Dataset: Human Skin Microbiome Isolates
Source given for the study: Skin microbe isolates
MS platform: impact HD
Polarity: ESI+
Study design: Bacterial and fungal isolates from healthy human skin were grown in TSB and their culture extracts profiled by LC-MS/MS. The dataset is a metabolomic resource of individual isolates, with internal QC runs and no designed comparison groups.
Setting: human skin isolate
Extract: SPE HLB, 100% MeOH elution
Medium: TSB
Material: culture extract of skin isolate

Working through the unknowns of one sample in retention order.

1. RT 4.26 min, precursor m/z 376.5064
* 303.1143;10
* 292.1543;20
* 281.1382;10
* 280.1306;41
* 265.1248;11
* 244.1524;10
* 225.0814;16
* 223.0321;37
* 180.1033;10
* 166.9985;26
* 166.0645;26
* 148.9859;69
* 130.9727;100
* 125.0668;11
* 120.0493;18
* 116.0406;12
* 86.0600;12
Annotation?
Likely inorganic or metal-containing ion. This scan alone may not settle the call. (p = 0.75)

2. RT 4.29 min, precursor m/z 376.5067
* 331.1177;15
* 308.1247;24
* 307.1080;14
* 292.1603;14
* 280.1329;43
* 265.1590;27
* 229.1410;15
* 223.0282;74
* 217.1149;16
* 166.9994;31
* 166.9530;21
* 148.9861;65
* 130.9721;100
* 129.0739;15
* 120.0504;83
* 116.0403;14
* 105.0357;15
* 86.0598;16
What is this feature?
Likely inorganic or metal-containing ion. This scan alone may not settle the call. (p = 0.77)

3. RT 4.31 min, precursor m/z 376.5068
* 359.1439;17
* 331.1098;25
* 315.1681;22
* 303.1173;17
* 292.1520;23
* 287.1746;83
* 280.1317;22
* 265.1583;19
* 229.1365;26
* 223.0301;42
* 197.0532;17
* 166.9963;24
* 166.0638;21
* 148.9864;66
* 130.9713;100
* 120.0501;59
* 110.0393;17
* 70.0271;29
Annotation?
Likely inorganic or metal-containing ion. This scan alone may not settle the call. (p = 0.78)
